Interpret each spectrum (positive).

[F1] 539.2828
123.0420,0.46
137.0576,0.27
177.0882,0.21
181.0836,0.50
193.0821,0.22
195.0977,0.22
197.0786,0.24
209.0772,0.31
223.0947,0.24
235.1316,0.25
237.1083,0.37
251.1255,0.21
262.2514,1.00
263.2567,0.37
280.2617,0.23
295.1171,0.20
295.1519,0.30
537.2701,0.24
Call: No formula scored well. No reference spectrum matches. Elutes at 619 s.

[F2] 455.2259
123.0421,1.00
137.0570,0.54
181.0834,0.50
193.0832,0.42
197.0791,0.46
207.0975,0.30
209.0796,0.74
223.0938,0.42
235.1313,0.36
237.1095,0.49
251.1234,0.31
253.1044,0.33 = C11H18NaO5+
255.1197,0.43
267.1210,0.38
295.1517,0.38
453.2078,0.36
453.2470,0.30
455.2265,0.33 = precursor
Call: Ion C21H36NaO9+, likely [M+Na]+ of C21H36O9; structure open. A better scan would help confirm this. Estimated probability 0.70. Elutes at 622 s.

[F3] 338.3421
81.0710,0.42 = C6H9+
83.0865,1.00 = C6H11+
86.0616,0.39
95.0861,0.71 = C7H11+
97.0645,0.57 = C6H9O+
97.1020,0.68 = C7H13+
100.0757,0.68 = C5H10NO+
107.0855,0.60 = C8H11+
109.1008,0.43 = C8H13+
111.0813,0.50 = C7H11O+
111.1166,0.50 = C8H15+
114.0919,0.51 = C6H12NO+
121.1017,0.84 = C9H13+
135.1169,0.95 = C10H15+
149.1328,0.59 = C11H17+
163.1477,0.38 = C12H19+
209.0797,0.42
338.3421,0.61 = precursor
Call: Ion C22H44NO+, likely [M+H]+ of C22H43NO; structure open. Class: Fatty Acyls. Estimated probability 0.95. Elutes at 608 s.

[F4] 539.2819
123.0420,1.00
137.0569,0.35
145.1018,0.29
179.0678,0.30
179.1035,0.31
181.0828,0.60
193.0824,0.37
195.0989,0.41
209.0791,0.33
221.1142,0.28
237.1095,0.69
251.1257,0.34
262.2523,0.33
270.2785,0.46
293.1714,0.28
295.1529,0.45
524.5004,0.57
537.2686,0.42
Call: Low-mass fragments fit 145.1018 C11H13+. No formula scored well. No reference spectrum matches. Elutes at 610 s.

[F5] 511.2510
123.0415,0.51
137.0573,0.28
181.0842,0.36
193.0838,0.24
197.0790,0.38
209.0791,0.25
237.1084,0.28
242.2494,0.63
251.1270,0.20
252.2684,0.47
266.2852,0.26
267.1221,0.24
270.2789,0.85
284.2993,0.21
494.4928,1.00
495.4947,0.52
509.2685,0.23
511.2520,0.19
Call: Tentative composition C22H35N6O8+. The call may need more than this one scan. Estimated probability 0.66. Elutes at 611 s.
Structure candidates for C22H34N6O8 [M+H]+, most likely first: CC(NC(=O)C1CCCN1C(=O)CNC(=O)C1CC(O)CN1C(=O)C1CCCN1C(=O)CN)C(=O)O (45%); not listed (55%)

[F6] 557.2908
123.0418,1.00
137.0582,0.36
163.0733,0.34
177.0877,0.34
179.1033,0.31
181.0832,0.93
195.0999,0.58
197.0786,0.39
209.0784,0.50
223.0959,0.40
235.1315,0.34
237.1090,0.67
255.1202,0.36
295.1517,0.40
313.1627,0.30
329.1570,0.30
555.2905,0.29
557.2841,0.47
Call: Candidate ion formulas, none certain: C26H46NaO11+ (score 0.09, explains 96%). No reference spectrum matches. Elutes at 627 s.

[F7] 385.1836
121.0629,0.43
123.0419,0.57
137.0573,0.27
138.0647,0.16
164.0813,0.12
165.0532,0.11
177.0902,0.10
179.0686,0.17
179.1046,0.20 = C9H16NaO2+
181.0820,0.42
183.0625,0.66
195.0978,0.13
197.0784,0.29
223.0936,0.16
225.0732,0.16 = C9H14NaO5+
237.1081,0.21
255.1205,1.00
385.1837,0.16 = precursor
Call: Tentative composition C17H30NaO8+. Estimated probability 0.60. Elutes at 626 s.

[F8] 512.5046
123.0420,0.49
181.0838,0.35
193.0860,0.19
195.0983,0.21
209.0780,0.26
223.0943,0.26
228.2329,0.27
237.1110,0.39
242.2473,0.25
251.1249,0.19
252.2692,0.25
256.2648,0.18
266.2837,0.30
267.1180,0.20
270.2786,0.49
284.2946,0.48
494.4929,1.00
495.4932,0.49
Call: Ion C32H66NO3+, likely [M+H]+ of C32H65NO3; structure open. Elutes at 615 s.

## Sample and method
Species: Ceratotherium simum simum
Instrument: maXis
Preparation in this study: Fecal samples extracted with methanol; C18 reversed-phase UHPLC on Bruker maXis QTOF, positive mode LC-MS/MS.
Run details: method: C18 UHPLC, Bruker maXis QTOF, positive mode; extract: methanol; material: feces
Dataset: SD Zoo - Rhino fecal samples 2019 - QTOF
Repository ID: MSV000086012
